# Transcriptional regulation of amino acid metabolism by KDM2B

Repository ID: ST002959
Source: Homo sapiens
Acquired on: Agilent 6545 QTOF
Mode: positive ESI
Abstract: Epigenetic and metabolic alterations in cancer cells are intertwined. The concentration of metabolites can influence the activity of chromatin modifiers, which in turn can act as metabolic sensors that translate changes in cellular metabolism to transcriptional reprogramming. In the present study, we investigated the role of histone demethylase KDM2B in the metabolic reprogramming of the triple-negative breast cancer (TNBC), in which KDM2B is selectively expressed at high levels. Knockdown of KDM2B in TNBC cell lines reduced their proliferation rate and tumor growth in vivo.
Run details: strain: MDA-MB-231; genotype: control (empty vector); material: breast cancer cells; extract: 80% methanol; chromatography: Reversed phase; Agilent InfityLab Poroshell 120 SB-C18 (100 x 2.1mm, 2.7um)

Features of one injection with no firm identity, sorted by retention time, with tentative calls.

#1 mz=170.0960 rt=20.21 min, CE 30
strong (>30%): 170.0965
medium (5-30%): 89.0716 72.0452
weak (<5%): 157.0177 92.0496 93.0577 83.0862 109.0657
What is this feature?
The ion is C12H12N+.

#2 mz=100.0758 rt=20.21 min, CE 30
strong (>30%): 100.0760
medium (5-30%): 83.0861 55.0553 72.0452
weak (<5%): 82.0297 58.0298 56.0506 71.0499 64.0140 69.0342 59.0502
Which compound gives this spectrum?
Precursor loses C2H4 to 72.0452, C3H6 to 58.0298, CH3NO to 55.0553. Fragments with one fitting formula: 72.0452 C3H6NO+, 71.0499 C4H7O+, 69.0342 C4H5O+.

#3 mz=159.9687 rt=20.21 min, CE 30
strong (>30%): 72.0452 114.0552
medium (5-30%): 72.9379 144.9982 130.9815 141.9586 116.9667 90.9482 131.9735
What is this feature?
Reads as inorganic or metal-containing ion. This scan alone may not settle the call.

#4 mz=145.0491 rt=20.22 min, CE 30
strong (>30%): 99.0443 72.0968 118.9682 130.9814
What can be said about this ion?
The ion is C6H9O4+. May be an in-source fragment. Much of the strong signal is not assigned to this ion.

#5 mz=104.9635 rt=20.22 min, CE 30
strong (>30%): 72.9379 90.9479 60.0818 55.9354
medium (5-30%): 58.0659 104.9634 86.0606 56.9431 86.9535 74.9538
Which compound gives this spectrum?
Reads as iron adduct ion (FeCH5O2+).

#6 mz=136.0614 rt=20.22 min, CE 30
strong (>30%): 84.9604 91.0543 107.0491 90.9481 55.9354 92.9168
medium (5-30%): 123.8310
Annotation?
Ion formula probably C5H6N5+.

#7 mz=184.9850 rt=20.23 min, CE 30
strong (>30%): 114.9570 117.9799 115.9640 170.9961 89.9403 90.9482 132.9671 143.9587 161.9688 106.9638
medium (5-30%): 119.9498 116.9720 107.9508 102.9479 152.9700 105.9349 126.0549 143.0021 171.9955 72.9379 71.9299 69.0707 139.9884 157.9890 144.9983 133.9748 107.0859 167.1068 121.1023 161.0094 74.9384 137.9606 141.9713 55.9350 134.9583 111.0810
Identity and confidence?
Reads as inorganic or metal-containing ion.

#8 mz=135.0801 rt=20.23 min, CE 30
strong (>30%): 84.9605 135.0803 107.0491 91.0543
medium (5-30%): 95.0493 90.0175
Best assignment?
The ion is C9H11O+.

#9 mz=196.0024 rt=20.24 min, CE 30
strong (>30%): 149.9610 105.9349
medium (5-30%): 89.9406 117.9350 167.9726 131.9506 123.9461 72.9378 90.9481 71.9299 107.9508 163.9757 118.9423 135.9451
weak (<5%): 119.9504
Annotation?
Reads as inorganic or metal-containing ion.

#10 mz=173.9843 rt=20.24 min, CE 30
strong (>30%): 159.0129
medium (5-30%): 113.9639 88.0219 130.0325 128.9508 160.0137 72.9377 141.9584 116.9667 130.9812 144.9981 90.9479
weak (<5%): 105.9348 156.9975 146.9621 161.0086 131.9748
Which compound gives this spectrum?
Reads as inorganic or metal-containing ion.

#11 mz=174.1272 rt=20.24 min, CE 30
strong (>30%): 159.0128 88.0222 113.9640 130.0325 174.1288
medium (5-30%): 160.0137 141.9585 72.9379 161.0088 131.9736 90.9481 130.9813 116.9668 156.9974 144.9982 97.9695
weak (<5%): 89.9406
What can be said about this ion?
Ion formula probably C12H16N+. This spectrum alone may not be enough to confirm it. Much of the strong signal is not assigned to this ion. The spectrum may be mixed.

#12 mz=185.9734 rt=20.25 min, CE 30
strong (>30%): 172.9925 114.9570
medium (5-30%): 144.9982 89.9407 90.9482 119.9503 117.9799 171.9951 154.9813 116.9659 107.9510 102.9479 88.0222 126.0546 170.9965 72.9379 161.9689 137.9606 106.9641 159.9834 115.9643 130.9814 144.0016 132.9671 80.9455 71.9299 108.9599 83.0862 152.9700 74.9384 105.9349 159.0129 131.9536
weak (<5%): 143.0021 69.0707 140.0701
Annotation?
Reads as inorganic or metal-containing ion.

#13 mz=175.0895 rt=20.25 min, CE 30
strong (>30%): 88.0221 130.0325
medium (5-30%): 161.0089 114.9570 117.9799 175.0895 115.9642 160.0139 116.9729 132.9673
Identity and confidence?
Likely formula C7H14N2OS ([M+H]+, ion C7H15N2OS+).
Structure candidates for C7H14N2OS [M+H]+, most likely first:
N,N-dimethylmorpholine-4-carbothioamide, CN(C)C(=S)N1CCOCC1: 0.36
not listed: 0.64
Peaks:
175.0895 C7H15N2OS+ precursor
130.0325 C5H8NOS+
88.0221 C3H6NS+

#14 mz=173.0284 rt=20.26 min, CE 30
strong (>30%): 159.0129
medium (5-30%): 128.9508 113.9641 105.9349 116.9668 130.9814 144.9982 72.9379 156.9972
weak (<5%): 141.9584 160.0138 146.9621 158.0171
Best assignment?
Reads as inorganic or metal-containing ion.

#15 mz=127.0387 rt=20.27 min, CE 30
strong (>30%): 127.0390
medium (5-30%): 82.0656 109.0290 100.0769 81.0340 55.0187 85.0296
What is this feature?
The ion is C6H7O3+. Likely class: Pyrans.
Peaks:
127.0390 C6H7O3+ precursor
109.0290 C6H5O2+
85.0296 C4H5O2+
81.0340 C5H5O+
55.0187 C3H3O+

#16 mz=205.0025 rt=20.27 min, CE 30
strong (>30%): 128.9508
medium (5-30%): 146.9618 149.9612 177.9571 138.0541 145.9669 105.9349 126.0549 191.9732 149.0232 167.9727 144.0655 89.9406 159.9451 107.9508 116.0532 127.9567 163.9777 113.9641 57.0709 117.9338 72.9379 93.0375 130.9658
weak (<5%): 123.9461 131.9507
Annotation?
Reads as inorganic or metal-containing ion.
